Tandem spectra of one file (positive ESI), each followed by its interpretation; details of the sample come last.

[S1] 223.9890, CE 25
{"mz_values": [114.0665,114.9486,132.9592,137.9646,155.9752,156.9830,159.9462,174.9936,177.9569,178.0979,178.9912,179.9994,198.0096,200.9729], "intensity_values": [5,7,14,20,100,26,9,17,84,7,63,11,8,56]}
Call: Reads as inorganic or metal-containing ion. (p = 0.80).

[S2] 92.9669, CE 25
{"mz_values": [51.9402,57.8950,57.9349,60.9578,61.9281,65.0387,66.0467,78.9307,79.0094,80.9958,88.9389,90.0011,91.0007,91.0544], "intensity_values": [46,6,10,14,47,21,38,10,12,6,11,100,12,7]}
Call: No annotation.

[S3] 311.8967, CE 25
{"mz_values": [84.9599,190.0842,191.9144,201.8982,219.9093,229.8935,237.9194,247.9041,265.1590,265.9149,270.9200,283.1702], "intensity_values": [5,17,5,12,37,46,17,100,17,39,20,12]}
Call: Reads as inorganic or metal-containing ion. (p = 0.80).

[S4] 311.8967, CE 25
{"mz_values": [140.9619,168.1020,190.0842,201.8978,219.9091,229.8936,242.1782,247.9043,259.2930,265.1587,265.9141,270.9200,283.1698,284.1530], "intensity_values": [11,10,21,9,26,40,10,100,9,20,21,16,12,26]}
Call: Reads as inorganic or metal-containing ion. (p = 0.80).

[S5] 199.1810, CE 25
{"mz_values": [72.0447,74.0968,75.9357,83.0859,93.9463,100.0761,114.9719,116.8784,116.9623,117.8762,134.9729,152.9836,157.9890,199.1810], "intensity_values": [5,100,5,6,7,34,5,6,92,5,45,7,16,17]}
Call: Best ion formula, uncertain: C11H23N2O+. The call may need more than this one scan. Much of the strong signal is not assigned to this ion.

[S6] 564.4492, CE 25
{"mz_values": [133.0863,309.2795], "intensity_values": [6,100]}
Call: Likely CCCCCCCCC=CCCCCCCCC(=O)OCCOCCOCCOCCOCCOCCO or a close isomer (C30H58O8, [M+NH4]+). Likely class: Fatty Acyls. (p = 0.72).
Fragment ions: 309.2795: C20H37O2+
Chance of each structure for C30H58O8 [M+NH4]+: CCCCCCCCC=CCCCCCCCC(=O)OCCOCCOCCOCCOCCOCCO 0.72 | something else 0.28

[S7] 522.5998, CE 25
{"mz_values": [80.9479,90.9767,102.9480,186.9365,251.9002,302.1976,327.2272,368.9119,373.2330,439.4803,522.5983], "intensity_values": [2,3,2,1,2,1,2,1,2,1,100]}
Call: Reads as inorganic or metal-containing ion. (p = 0.65).

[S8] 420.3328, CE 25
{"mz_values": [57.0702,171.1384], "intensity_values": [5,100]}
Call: [M+NH4]+ of C22H42O6, probably Triethylene glycol bis(2-ethylhexanoate), CCCCC(CC)C(=O)OCCOCCOCCOC(=O)C(CC)CCCC. (p = 0.77).
Fragment ions: 171.1384: C10H19O2+ (piece *CCOC(=O)C(CC)CCCC) | 57.0702: C4H9+ (piece *CCCC)
Chance of each structure for C22H42O6 [M+NH4]+: Triethylene glycol bis(2-ethylhexanoate), CCCCC(CC)C(=O)OCCOCCOCCOC(=O)C(CC)CCCC 0.77 | something else 0.23

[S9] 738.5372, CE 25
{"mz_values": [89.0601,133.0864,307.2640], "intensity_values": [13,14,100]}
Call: Tentatively CCCCCC=CCC=CCCCCCCCC(=O)OCCOCCOCCOCCOCCOCCOCCOCCOCCOCCO or a related isomer (C38H72O12, [M+NH4]+). (p = 0.67).
Fragment ions: 307.2640: C20H35O2+ | 133.0864: C6H13O3+ | 89.0601: C4H9O2+
Chance of each structure for C38H72O12 [M+NH4]+: CCCCCC=CCC=CCCCCCCCC(=O)OCCOCCOCCOCCOCCOCCOCCOCCOCCOCCO 0.67 | something else 0.33

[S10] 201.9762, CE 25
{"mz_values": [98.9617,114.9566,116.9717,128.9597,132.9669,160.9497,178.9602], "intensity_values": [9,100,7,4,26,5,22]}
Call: Reads as inorganic or metal-containing ion. (p = 0.80).

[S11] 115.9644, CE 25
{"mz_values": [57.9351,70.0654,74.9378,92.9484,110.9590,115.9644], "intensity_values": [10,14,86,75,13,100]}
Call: Reads as inorganic or metal-containing ion. (p = 0.80).

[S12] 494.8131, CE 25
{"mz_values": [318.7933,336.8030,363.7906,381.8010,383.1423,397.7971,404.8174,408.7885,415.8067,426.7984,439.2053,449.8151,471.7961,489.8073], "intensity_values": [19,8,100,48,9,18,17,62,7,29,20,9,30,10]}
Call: Reads as inorganic or metal-containing ion. (p = 0.80).

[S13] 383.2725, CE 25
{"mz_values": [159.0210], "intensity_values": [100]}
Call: Likely formula C22H39O3P ([M+H]+, ion C22H40O3P+). Likely class: Benzene and substituted derivatives. (p = 0.78).
Fragment ions: 159.0210: C6H8O3P+
Chance of each structure for C22H39O3P [M+H]+: dioctoxyphosphorylbenzene, CCCCCCCCOP(=O)(OCCCCCCCC)c1ccccc1 0.13 | something else 0.87

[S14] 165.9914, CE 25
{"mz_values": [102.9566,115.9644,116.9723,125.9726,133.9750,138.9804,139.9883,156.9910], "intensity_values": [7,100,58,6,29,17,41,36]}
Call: Reads as inorganic or metal-containing ion. (p = 0.80).

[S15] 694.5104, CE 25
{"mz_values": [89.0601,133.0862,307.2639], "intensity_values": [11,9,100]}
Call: Likely formula C36H68O11 ([M+NH4]+, ion C36H72NO11+). Likely class: Fatty Acyls. (p = 0.84).
Fragment ions: 307.2639: C20H35O2+ | 133.0862: C6H13O3+ | 89.0601: C4H9O2+
Chance of each structure for C36H68O11 [M+NH4]+: CCCCCC=CCC=CCCCCCCCC(=O)OCCOCCOCCOCCOCCOCCOCCOCCOCCO (in silico) 0.20 | something else 0.80

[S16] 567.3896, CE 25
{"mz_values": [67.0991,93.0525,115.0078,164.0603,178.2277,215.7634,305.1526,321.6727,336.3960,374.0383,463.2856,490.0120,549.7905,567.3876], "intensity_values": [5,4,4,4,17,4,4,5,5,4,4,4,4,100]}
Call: Best ion formula, uncertain: C30H56NaO8+. Another ion of the same compound would help confirm this.

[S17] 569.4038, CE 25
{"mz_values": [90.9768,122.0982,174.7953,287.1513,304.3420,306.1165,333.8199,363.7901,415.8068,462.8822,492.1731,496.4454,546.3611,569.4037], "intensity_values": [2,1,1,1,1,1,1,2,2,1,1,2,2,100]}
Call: The ion is C30H58NaO8+. Another ion of the same compound would help confirm this.

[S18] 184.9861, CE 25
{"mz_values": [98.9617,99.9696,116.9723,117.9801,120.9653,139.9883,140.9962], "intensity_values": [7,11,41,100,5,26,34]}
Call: Reads as inorganic or metal-containing ion. (p = 0.80).

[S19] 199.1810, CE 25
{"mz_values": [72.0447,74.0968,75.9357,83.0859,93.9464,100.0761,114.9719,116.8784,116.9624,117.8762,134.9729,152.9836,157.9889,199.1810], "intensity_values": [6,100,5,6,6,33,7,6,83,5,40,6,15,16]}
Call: Best ion formula, uncertain: C11H23N2O+. The call may need more than this one scan.

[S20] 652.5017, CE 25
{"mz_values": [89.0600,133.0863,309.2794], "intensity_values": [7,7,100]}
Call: Tentatively CCCCCCCCC=CCCCCCCCC(=O)OCCOCCOCCOCCOCCOCCOCCOCCO or a related isomer (C34H66O10, [M+NH4]+). Likely class: Fatty Acyls. (p = 0.57).
Fragment ions: 309.2794: C20H37O2+
Chance of each structure for C34H66O10 [M+NH4]+: CCCCCCCCC=CCCCCCCCC(=O)OCCOCCOCCOCCOCCOCCOCCOCCO 0.57 | something else 0.43

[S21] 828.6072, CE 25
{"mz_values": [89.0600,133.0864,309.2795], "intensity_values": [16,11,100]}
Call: Tentatively CCCCCCCCC=CCCCCCCCC(=O)OCCOCCOCCOCCOCCOCCOCCOCCOCCOCCOCCOCCO or a related isomer (C42H82O14, [M+NH4]+). (p = 0.63).
Fragment ions: 309.2795: C20H37O2+ | 133.0864: C6H13O3+ | 89.0600: C4H9O2+
Chance of each structure for C42H82O14 [M+NH4]+: CCCCCCCCC=CCCCCCCCC(=O)OCCOCCOCCOCCOCCOCCOCCOCCOCCOCCOCCOCCO 0.63 | something else 0.37

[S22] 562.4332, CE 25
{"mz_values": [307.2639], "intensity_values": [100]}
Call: Tentatively CCCCCC=CCC=CCCCCCCCC(=O)OCCOCCOCCOCCOCCOCCO or a related isomer (C30H56O8, [M+NH4]+). Likely class: Fatty Acyls. (p = 0.65).
Fragment ions: 307.2639: C20H35O2+
Chance of each structure for C30H56O8 [M+NH4]+: CCCCCC=CCC=CCCCCCCCC(=O)OCCOCCOCCOCCOCCOCCO 0.65 | something else 0.35

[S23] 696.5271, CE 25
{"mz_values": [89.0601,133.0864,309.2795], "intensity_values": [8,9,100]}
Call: Tentatively CCCCCCCCC=CCCCCCCCC(=O)OCCOCCOCCOCCOCCOCCOCCOCCOCCO or a related isomer (C36H70O11, [M+NH4]+). Likely class: Fatty Acyls. (p = 0.64).
Fragment ions: 309.2795: C20H37O2+ | 133.0864: C6H13O3+ | 89.0601: C4H9O2+
Chance of each structure for C36H70O11 [M+NH4]+: CCCCCCCCC=CCCCCCCCC(=O)OCCOCCOCCOCCOCCOCCOCCOCCOCCO 0.64 | something else 0.36

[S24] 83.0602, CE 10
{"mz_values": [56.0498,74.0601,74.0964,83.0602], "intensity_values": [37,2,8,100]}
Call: Tentatively Fomepizole, Cc1cn[nH]c1 (C4H6N2, [M+H]+). Likely class: Azoles. (p = 0.60).
Fragment ions: 83.0602: precursor | 56.0498: C3H6N+ (HCN lost)
Chance of each structure for C4H6N2 [M+H]+: Fomepizole, Cc1cn[nH]c1 0.60 | 4-methylimidazole, Cc1cnc[nH]1 0.06 | something else 0.34

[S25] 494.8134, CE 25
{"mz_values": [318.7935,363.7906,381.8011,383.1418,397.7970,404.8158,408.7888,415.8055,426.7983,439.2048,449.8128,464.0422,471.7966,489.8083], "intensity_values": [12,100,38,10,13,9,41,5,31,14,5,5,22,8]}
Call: Reads as inorganic or metal-containing ion. (p = 0.80).

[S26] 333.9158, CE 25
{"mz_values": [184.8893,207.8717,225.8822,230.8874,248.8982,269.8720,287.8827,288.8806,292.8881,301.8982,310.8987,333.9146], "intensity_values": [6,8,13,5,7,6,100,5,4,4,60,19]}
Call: Reads as inorganic or metal-containing ion. (p = 0.80).

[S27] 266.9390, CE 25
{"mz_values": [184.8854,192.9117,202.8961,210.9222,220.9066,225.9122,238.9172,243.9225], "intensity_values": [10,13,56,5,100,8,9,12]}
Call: Reads as inorganic or metal-containing ion. (p = 0.80).

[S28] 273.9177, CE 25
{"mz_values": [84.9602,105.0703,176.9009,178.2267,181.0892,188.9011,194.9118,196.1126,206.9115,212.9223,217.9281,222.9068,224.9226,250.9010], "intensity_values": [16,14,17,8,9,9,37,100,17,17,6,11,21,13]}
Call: Reads as inorganic or metal-containing ion. (p = 0.80).

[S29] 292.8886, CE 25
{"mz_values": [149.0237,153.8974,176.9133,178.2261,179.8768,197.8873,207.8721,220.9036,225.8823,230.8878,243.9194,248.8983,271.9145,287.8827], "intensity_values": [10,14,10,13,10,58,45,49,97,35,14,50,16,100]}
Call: Reads as inorganic or metal-containing ion. (p = 0.80).

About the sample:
Source given for the study: Homo sapiens
Study: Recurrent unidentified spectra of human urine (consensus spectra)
